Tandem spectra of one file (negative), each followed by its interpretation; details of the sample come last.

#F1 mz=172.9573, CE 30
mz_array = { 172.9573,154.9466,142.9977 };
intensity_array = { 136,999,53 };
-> Likely inorganic or metal-containing ion. RT = 9.9 min

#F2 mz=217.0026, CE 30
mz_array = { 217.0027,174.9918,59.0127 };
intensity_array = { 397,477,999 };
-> Losses from the precursor: C2H2O to 174.9918. Ranked ion formulas (unconfirmed): C4H11O6P2- (score 0.48, explains 88%); C5H5N4O4S- (score 0.11, explains 89%). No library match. RT = 9.9 min

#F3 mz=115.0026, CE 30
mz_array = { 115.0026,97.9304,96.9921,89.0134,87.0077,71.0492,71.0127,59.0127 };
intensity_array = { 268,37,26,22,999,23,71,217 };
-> Losses from the precursor: CO to 87.0077. No confident formula. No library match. RT = 9.9 min

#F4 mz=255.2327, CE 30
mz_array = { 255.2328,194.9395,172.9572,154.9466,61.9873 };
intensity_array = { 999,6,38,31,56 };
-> Best ion formula, uncertain: C16H31O2-. RT = 9.9 min

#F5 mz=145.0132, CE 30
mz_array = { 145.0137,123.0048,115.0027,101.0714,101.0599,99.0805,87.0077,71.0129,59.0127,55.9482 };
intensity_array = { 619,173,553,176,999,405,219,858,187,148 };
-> Composition C5H5O5-; not identified further. RT = 9.9 min

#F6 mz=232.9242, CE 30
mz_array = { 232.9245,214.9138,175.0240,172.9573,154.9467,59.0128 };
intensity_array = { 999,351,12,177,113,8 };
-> Likely inorganic or metal-containing ion. RT = 9.9 min

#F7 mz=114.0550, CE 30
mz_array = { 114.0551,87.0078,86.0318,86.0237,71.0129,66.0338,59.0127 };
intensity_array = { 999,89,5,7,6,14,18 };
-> Likely formula C5H9NO2 ([M-H]-, ion C5H8NO2-). RT = 9.9 min

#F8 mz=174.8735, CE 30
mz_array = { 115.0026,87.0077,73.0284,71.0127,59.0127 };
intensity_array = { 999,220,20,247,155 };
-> No confident formula. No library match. The spectrum may be mixed. RT = 9.9 min

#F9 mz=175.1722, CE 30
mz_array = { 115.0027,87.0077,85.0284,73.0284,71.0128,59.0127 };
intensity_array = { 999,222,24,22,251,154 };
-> No confident formula. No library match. The spectrum may be mixed. RT = 9.9 min

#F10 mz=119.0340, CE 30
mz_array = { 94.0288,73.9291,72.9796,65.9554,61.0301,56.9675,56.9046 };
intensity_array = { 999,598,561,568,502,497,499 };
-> Best ion formula, uncertain: C4H7O4-. This ion alone may not settle the call. Much of the strong signal is not assigned to this ion. RT = 9.9 min

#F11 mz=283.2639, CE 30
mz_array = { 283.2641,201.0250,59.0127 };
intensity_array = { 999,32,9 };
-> Composition C18H35O2-; not identified further. RT = 9.9 min

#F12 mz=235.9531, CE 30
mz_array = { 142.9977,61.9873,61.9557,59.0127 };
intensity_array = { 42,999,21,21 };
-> Likely inorganic or metal-containing ion. A better scan would help confirm this. The spectrum may be mixed. RT = 9.9 min

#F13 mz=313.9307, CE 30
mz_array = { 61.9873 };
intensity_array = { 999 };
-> Likely inorganic or metal-containing ion. RT = 9.9 min

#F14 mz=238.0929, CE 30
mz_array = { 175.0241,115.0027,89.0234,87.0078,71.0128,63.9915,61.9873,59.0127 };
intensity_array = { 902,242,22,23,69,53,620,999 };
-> Best ion formula, uncertain: C8H16NO7-. A better scan would help confirm this. The spectrum may be mixed. RT = 9.9 min.
Peak assignments: m/z 175.0241 C6H7O6- (loss of C2H9NO) | m/z 115.0027 C4H3O4- | m/z 71.0128 C3H3O2- | m/z 59.0127 C2H3O2-

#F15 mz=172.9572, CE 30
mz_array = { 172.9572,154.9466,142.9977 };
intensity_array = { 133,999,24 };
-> Likely inorganic or metal-containing ion. RT = 9.9 min

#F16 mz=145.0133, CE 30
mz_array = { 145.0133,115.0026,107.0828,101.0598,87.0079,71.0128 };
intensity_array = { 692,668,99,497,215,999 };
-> Best ion formula, uncertain: C5H5O5-. RT = 9.9 min.
Peak assignments: m/z 145.0133 precursor | m/z 115.0026 C4H3O4- (loss of CH2O) | m/z 87.0079 C3H3O3- (loss of C2H2O2) | m/z 71.0128 C3H3O2- (loss of C2H2O3)

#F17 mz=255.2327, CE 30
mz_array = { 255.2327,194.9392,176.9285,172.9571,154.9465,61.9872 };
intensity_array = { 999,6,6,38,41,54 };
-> Composition C16H31O2-; not identified further. RT = 9.9 min

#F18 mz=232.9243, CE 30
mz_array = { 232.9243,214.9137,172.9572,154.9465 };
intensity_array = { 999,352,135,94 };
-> Likely inorganic or metal-containing ion. RT = 9.9 min

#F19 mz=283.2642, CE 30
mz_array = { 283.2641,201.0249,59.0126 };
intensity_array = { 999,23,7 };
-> Composition C18H35O2-; not identified further. RT = 10.0 min

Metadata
Source: Mus musculus
Instrument: Thermo Q Exactive HF-X Orbitrap
Study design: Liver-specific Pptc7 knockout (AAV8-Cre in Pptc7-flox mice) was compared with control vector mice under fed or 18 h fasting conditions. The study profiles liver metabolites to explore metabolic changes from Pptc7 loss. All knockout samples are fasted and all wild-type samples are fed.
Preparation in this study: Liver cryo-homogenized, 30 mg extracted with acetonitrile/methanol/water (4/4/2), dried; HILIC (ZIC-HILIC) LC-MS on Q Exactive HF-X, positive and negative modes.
Method: HILIC negative mode
Treatment: fed (control)
Genotype: wild type
Extract: acetonitrile/methanol/water 4/4/2
Material: Liver
Project: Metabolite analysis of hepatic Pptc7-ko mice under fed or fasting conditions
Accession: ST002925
